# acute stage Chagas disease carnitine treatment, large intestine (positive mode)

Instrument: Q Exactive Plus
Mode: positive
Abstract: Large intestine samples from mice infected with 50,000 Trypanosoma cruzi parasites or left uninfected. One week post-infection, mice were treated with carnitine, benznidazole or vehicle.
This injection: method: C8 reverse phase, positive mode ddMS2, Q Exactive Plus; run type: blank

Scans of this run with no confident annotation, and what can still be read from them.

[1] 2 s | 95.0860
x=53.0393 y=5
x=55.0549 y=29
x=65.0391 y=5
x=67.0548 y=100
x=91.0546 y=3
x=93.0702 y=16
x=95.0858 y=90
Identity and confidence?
Precursor loses C2H4 to 67.0548. Fragments with one fitting formula: 93.0702 C7H9+.

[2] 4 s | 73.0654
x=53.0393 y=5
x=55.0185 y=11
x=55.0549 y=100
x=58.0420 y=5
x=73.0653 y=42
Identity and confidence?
Ion formula probably C4H9O+. Confidence 0.83.
Fragment ions: 73.0653: precursor; 55.0549: C4H7+ (loss of H2O)
Possible structures for C4H8O [M+H]+ (probability): 0.18 2-methylpropanal, CC(C)C=O; 0.14 Butanone, CCC(C)=O; 0.06 Butanal, CCCC=O; 0.62 something else

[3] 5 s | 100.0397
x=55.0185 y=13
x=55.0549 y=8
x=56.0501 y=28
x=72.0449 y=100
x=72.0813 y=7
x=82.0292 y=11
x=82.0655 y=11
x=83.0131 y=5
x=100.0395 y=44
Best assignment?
Precursor loses H2O to 82.0292, CO to 72.0449, CO2 to 56.0501, CH3NO to 55.0185. Fragments with one fitting formula: 82.0292 C4H4NO+, 72.0449 C3H6NO+.

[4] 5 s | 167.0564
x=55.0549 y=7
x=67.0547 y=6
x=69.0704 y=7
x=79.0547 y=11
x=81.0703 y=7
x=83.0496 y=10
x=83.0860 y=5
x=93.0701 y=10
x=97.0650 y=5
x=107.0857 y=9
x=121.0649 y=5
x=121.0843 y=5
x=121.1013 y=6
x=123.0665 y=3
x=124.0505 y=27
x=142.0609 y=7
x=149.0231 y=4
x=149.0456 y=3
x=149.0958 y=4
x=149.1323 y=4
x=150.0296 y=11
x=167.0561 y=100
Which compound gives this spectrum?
C6H7N4O2+; most likely C6H6N4O2 as [M+H]+. No structure assigned.

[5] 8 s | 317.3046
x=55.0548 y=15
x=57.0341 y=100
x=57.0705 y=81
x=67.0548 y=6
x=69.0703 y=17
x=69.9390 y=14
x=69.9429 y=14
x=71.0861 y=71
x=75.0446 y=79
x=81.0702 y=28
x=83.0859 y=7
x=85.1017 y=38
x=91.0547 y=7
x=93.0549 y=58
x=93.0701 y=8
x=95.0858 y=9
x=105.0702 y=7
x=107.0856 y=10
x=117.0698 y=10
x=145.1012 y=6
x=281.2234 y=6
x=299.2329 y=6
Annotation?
Tentatively the lipid MG O-16:0 (C19H40O3, [M+H]+). Confidence 0.52.
Fragment ions: 107.0856: C8H11+; 95.0858: C7H11+; 93.0701: C7H9+; 93.0549: C3H9O3+; 85.1017: C6H13+; 83.0859: C6H11+; 81.0702: C6H9+; 75.0446: C3H7O2+; 71.0861: C5H11+; 69.0703: C5H9+; 67.0548: C5H7+; 57.0705: C4H9+; 57.0341: C3H5O+; 55.0548: C4H7+

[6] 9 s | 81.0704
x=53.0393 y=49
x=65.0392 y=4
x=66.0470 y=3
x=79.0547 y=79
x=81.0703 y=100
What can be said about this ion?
Precursor loses C2H4 to 53.0393. Fragments with one fitting formula: 79.0547 C6H7+.

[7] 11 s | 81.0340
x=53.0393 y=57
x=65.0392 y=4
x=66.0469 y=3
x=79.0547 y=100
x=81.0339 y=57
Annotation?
Precursor loses CO to 53.0393.

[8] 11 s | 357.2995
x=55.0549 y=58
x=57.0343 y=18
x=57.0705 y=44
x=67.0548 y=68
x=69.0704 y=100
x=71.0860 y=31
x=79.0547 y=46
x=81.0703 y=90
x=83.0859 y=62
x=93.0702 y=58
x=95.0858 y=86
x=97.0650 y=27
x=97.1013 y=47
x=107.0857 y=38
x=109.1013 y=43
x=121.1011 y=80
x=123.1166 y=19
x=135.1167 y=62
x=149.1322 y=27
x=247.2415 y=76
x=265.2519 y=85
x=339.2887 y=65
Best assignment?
Tentatively the lipid MG 18:1 (C21H40O4, [M+H]+). Confidence 0.51.
Fragment ions: 339.2887: C21H39O3+ (loss of H2O); 265.2519: C18H33O+ (loss of C3H8O3); 247.2415: C18H31+ (loss of C3H10O4); 149.1322: C11H17+; 135.1167: C10H15+; 123.1166: C9H15+; 121.1011: C9H13+; 109.1013: C8H13+; 107.0857: C8H11+; 97.1013: C7H13+; 97.0650: C6H9O+; 95.0858: C7H11+; 93.0702: C7H9+; 83.0859: C6H11+; 81.0703: C6H9+; 79.0547: C6H7+; 71.0860: C5H11+; 69.0704: C5H9+; 67.0548: C5H7+; 57.0705: C4H9+; 57.0343: C3H5O+; 55.0549: C4H7+
